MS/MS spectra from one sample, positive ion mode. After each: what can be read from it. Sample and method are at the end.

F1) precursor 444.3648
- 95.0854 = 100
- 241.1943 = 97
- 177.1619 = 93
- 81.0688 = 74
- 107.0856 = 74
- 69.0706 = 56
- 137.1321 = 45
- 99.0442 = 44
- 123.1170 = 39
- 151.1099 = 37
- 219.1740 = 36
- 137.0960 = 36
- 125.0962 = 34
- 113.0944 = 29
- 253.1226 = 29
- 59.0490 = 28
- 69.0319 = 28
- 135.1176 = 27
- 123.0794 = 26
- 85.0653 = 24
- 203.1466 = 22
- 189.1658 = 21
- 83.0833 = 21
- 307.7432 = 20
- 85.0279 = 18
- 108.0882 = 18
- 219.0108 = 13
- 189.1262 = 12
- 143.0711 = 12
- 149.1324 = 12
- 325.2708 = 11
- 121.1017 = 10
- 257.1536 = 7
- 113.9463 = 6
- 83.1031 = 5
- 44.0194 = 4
Fragments with one fitting formula: 149.1324 C11H17+, 137.1321 C10H17+, 137.0960 C9H13O+, 125.0962 C8H13O+, 123.1170 C9H15+, 107.0856 C8H11+, 99.0442 C5H7O2+, 95.0854 C7H11+, 85.0653 C5H9O+, 85.0279 C4H5O2+, 69.0706 C5H9+, 59.0490 C3H7O+. It comes off at 15.1 min.

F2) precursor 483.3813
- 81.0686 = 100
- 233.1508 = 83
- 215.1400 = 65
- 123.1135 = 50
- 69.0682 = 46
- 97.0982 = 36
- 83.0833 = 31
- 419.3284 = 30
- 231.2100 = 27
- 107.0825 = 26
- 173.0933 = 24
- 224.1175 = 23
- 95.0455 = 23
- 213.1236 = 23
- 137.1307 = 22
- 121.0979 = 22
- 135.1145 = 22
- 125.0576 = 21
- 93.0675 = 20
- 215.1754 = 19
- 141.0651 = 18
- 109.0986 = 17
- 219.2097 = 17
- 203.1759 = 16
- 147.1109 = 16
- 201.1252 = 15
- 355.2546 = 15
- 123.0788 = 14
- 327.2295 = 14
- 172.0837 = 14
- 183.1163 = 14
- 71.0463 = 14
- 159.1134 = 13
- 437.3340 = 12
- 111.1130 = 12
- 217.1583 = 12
Ion formula probably C32H51O3+. Much of the strong signal is not assigned to this ion. It comes off at 15.1 min.

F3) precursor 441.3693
- 135.1178 = 100 <C10H15+>
- 233.1883 = 88
- 113.0950 = 78
- 125.0956 = 76 <C8H13O+>
- 85.0642 = 73 <C5H9O+>
- 121.1004 = 68
- 81.0688 = 63
- 83.0851 = 45 <C6H11+>
- 137.1318 = 44 <C10H17+>
- 105.0699 = 43 <C8H9+>
- 109.1010 = 43 <C8H13+>
- 71.0843 = 42
- 57.0699 = 40 <C4H9+>
- 203.1788 = 37 <C15H23+>
- 194.1633 = 35
- 91.0534 = 33 <C7H7+>
- 142.0925 = 30
- 99.0740 = 30
- 351.2278 = 30
- 249.1875 = 29
- 97.1002 = 28 <C7H13+>
- 95.0856 = 28 <C7H11+>
- 257.1889 = 27 <C18H25O+>
- 139.1111 = 26 <C9H15O+>
- 55.0543 = 24 <C4H7+>
- 107.0843 = 24
- 231.1754 = 24 <C16H23O+>
- 137.0957 = 24 <C9H13O+>
- 109.0639 = 24 <C7H9O+>
- 149.1288 = 23
- 249.2194 = 22
- 215.1759 = 21
- 441.3687 = 20 <precursor>
- 151.1463 = 19
- 110.1031 = 19
- 423.3217 = 18
Ion formula probably C30H49O2+. This scan alone may not settle the call. It comes off at 15.2 min.

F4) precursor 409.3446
- 81.0706 = 100 <C6H9+>
- 107.0862 = 70 <C8H11+>
- 57.0702 = 60 <C4H9+>
- 133.1021 = 54 <C10H13+>
- 55.0543 = 53 <C4H7+>
- 69.0703 = 47 <C5H9+>
- 163.1110 = 45 <C11H15O+>
- 111.1162 = 45 <C8H15+>
- 145.1022 = 38
- 171.1172 = 37 <C13H15+>
- 85.1013 = 36 <C6H13+>
- 197.1334 = 35 <C15H17+>
- 163.1474 = 31 <C12H19+>
- 109.0995 = 29
- 269.1901 = 28 <C19H25O+>
- 45.0329 = 27 <C2H5O+>
- 343.3008 = 26 <C24H39O+>
- 295.2038 = 24
- 58.0738 = 24
- 211.1469 = 23
- 239.1805 = 20 <C18H23+>
- 79.0537 = 18 <C6H7+>
- 107.0492 = 18 <C7H7O+>
- 191.1805 = 18 <C14H23+>
- 175.1487 = 16 <C13H19+>
- 95.0868 = 16
- 147.1169 = 15 <C11H15+>
- 189.0875 = 15
- 111.0799 = 15 <C7H11O+>
- 97.1019 = 15 <C7H13+>
- 71.0853 = 15 <C5H11+>
- 173.0925 = 14
- 255.1707 = 14
- 225.1661 = 14
- 196.1234 = 13
- 154.0500 = 13
Ion formula probably C29H45O+. It comes off at 15.2 min.

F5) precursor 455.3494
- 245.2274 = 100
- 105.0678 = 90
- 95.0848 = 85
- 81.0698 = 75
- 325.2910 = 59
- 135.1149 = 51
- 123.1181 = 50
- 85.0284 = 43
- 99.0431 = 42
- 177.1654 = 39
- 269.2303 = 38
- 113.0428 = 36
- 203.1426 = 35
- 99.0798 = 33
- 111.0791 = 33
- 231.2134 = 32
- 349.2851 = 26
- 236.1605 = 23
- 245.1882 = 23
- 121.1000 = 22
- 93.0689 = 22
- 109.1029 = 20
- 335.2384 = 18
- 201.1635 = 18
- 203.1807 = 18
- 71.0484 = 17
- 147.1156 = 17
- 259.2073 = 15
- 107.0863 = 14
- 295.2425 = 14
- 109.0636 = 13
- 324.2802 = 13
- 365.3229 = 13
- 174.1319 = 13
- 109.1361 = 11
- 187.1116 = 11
C30H47O3+; most likely C30H46O3 as [M+H]+. No structure assigned. It comes off at 15.2 min.

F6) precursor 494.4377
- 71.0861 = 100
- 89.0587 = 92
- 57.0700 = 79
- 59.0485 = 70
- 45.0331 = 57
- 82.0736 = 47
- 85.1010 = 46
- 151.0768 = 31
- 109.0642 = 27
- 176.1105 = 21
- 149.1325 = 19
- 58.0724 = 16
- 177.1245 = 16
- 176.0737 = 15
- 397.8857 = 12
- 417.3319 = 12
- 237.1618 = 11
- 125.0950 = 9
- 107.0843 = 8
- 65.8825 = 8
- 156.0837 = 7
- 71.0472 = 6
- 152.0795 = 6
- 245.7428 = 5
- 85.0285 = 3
Fragments with one fitting formula: 149.1325 C11H17+, 85.1010 C6H13+, 71.0861 C5H11+, 59.0485 C3H7O+, 57.0700 C4H9+, 45.0331 C2H5O+. It comes off at 15.2 min.

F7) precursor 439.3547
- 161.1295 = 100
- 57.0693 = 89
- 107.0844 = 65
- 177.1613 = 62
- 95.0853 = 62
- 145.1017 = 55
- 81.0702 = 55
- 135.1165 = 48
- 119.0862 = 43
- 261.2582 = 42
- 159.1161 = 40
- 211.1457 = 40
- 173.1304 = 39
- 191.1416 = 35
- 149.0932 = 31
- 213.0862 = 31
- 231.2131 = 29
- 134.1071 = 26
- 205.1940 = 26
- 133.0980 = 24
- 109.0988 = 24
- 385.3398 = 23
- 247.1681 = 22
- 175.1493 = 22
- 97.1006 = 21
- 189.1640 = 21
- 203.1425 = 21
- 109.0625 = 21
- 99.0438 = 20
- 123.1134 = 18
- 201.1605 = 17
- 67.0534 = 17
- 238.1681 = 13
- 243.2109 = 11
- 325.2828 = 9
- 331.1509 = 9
Ion formula C30H47O2+; adduct and structure open. It comes off at 15.3 min.

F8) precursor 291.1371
- 205.1012 = 100 <C16H13+>
- 206.1108 = 73
- 191.0854 = 51 <C15H11+>
- 233.0953 = 50 <C17H13O+>
- 248.1187 = 46 <C18H16O+•>
- 178.0776 = 45 <C14H10+•>
- 179.0849 = 44 <C14H11+>
- 236.1183 = 32
- 77.0395 = 30 <C6H5+>
- 190.0786 = 25 <C15H10+•>
- 195.1148 = 24
- 189.0686 = 24
- 193.1026 = 23
- 165.0727 = 21
- 219.1149 = 17
- 204.0910 = 17
- 192.0918 = 16
- 153.0516 = 15
- 233.1261 = 15
- 220.0880 = 15 <C16H12O+•>
- 203.0831 = 14
- 208.0853 = 13
- 232.0829 = 13
- 167.0817 = 12
- 121.0646 = 12 <C8H9O+>
- 155.0852 = 11 <C12H11+>
- 220.1213 = 10
- 273.1269 = 9 <C20H17O+>
- 182.1050 = 8
- 229.0979 = 8
- 180.0950 = 8
- 263.1442 = 6 <C19H19O+>
- 175.1130 = 6
- 245.1334 = 6 <C19H17+>
- 166.0732 = 6
- 217.1030 = 5
Ion formula probably C20H19O2+. It comes off at 15.3 min.

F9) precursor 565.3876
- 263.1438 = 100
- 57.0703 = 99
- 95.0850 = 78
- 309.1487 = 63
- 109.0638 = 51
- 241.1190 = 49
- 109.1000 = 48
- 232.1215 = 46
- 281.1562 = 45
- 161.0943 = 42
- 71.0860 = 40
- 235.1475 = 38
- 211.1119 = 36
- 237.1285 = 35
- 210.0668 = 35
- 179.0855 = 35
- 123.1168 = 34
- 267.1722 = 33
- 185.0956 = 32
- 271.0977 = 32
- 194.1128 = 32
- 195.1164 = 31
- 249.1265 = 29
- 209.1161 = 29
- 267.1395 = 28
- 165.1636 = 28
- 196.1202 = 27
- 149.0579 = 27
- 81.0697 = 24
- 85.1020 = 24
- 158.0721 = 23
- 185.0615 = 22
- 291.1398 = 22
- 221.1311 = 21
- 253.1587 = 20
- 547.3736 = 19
Fragments with one fitting formula: 165.1636 C12H21+, 123.1168 C9H15+, 95.0850 C7H11+, 85.1020 C6H13+, 81.0697 C6H9+, 71.0860 C5H11+, 57.0703 C4H9+. It comes off at 15.3 min.

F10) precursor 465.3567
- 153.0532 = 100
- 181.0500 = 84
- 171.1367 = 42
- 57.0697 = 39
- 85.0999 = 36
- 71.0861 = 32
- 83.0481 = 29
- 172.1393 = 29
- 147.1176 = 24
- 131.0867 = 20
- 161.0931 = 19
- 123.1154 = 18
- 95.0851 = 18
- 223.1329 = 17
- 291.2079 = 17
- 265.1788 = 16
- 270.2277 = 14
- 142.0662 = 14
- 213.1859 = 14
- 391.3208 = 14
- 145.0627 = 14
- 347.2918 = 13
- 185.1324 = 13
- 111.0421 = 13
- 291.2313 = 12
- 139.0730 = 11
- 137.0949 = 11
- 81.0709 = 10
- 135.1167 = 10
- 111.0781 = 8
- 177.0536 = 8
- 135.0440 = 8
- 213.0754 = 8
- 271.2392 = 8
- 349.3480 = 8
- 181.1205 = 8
Fragments with one fitting formula: 147.1176 C11H15+, 135.1167 C10H15+, 95.0851 C7H11+, 71.0861 C5H11+, 57.0697 C4H9+. It comes off at 15.3 min.

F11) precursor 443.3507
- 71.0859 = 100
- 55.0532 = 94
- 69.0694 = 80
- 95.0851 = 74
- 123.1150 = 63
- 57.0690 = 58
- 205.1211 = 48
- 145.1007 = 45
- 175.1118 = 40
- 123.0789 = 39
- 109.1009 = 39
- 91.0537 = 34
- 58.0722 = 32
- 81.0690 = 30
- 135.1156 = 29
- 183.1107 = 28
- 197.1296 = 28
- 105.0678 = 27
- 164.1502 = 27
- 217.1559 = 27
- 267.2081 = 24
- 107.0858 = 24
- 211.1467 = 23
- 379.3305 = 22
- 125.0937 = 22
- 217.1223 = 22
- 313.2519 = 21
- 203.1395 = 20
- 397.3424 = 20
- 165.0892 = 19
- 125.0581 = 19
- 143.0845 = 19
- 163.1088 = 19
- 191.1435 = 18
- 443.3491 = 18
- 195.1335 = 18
Ion formula C29H47O3+; adduct and structure open. It comes off at 15.5 min.

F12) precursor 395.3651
- 159.1162 = 100 <C12H15+>
- 145.1015 = 85 <C11H13+>
- 57.0704 = 81 <C4H9+>
- 107.0858 = 66 <C8H11+>
- 123.1166 = 63 <C9H15+>
- 81.0698 = 62 <C6H9+>
- 69.0706 = 61 <C5H9+>
- 95.0854 = 56 <C7H11+>
- 133.1007 = 44 <C10H13+>
- 79.0545 = 39 <C6H7+>
- 105.0696 = 27 <C8H9+>
- 55.0534 = 25 <C4H7+>
- 173.1350 = 24
- 83.0856 = 22 <C6H11+>
- 97.1019 = 22 <C7H13+>
- 121.1025 = 21
- 109.1006 = 19 <C8H13+>
- 89.0588 = 18
- 67.0543 = 17 <C5H7+>
- 161.1320 = 16 <C12H17+>
- 93.0692 = 16 <C7H9+>
- 119.0839 = 16
- 147.1154 = 16
- 69.8925 = 14
- 215.1753 = 12
- 85.1006 = 12 <C6H13+>
- 131.0865 = 12 <C10H11+>
- 91.0548 = 12 <C7H7+>
- 395.3636 = 12 <precursor>
- 163.1470 = 11
- 155.0850 = 11 <C12H11+>
- 213.1607 = 11
- 227.1761 = 11
- 157.0992 = 10
- 285.1807 = 10
- 259.2404 = 10
C29H47+; most likely C29H50O2 as [M+H-2H2O]+. No structure assigned. Class: Steroids and steroid derivatives. It comes off at 15.5 min.

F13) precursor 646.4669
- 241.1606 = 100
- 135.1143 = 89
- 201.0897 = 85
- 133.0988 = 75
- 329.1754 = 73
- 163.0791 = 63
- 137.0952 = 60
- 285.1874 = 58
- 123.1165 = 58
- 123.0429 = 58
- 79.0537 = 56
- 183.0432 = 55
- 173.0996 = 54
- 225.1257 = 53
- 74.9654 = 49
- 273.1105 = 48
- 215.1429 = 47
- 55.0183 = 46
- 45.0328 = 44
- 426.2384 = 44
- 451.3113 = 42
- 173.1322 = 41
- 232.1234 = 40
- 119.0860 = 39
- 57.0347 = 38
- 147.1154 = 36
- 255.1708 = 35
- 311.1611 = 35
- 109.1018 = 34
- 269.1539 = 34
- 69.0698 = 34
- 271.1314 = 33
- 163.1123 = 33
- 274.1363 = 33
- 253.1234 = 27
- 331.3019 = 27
Fragments with one fitting formula: 173.1322 C13H17+, 163.1123 C11H15O+, 123.1165 C9H15+, 119.0860 C9H11+, 109.1018 C8H13+, 79.0537 C6H7+, 69.0698 C5H9+, 55.0183 C3H3O+, 45.0328 C2H5O+. It comes off at 15.5 min.

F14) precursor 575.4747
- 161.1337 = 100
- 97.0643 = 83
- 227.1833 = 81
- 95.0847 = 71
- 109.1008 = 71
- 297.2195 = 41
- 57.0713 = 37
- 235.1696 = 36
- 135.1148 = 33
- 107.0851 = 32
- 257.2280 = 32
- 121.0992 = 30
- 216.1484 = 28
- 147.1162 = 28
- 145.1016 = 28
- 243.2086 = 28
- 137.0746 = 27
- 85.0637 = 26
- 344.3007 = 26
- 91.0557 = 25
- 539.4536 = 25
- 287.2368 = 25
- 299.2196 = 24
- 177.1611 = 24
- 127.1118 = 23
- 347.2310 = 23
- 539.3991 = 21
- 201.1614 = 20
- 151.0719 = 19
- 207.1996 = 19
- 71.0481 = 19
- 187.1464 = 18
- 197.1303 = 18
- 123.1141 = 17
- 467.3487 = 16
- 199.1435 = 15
Fragments with one fitting formula: 147.1162 C11H15+, 145.1016 C11H13+, 127.1118 C8H15O+, 109.1008 C8H13+, 107.0851 C8H11+. It comes off at 15.5 min.

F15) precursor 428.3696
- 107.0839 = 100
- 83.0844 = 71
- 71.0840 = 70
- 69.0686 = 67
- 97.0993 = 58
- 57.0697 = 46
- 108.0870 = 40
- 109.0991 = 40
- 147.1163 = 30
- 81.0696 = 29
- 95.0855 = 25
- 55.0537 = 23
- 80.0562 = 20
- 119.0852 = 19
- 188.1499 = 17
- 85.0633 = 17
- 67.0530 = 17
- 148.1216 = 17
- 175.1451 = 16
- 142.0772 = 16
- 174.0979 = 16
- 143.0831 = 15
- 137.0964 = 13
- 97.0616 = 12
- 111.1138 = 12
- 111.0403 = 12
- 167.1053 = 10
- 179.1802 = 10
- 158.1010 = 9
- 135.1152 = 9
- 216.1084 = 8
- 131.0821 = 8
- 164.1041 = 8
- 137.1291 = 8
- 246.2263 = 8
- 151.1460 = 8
Fragments with one fitting formula: 147.1163 C11H15+, 137.0964 C9H13O+, 119.0852 C9H11+, 95.0855 C7H11+, 81.0696 C6H9+, 57.0697 C4H9+, 55.0537 C4H7+. It comes off at 15.5 min.

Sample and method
Source: Sandwithia guyanensis
Instrument: 6520 Quadrupole Time-of-Flight LC/MS
Preparation in this study: Bark extract fractionated chromatographically; fractions analysed by LC-MS/MS in positive mode on an Agilent 6520 QTOF.
Study design: Untargeted LC-MS/MS profiling of a Sandwithia guyanensis bark extract and its chromatographic fractions. The runs are fractions of one extract, so no group comparison is designed.
Fraction: F5
Material: bark
Dataset: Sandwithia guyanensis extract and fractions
